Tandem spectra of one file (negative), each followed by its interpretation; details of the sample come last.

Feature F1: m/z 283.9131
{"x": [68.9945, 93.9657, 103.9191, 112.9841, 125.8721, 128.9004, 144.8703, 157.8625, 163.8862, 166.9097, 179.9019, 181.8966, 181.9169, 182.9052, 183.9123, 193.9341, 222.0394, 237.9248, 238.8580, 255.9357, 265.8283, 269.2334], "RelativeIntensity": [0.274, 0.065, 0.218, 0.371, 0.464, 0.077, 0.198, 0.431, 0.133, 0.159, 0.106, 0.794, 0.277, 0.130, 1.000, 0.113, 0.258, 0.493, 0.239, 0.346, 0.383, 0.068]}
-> Likely inorganic or metal-containing ion. Estimated probability 0.80. The spectrum may be mixed. Eluted at 2.0 min. CE 40.

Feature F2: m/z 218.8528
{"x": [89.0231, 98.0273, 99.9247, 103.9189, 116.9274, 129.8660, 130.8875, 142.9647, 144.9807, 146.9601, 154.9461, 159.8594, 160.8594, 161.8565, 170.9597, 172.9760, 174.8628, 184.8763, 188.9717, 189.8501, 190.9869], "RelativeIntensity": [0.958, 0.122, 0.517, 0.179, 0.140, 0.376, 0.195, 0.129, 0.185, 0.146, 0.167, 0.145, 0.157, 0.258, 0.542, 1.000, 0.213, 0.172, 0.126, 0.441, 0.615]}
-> Likely inorganic or metal-containing ion. Estimated probability 0.80. The spectrum may be mixed. Eluted at 2.0 min. CE 40.

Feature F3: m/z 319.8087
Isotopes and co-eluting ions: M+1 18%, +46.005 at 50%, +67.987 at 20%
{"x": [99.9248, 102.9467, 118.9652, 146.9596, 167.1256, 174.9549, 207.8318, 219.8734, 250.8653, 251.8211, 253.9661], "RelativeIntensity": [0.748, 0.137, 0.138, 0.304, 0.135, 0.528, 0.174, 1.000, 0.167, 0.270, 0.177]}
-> Likely inorganic or metal-containing ion. Estimated probability 0.80. Eluted at 2.0 min. CE 40.

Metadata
Organism or sample type: Edwardsiella tarda
MS platform: Agilent 6470A
Medium: M9 minimal medium
Strain: ATCC 15947
Treatment: exogenous L-arginine
Material: Bacterial cells
Time: 5 h
Sample: chromatography: Normal phase; Agilent ZORBAX Eclipse Plus C18 (100 x 2.1 mm, 3.5 µm)
Study: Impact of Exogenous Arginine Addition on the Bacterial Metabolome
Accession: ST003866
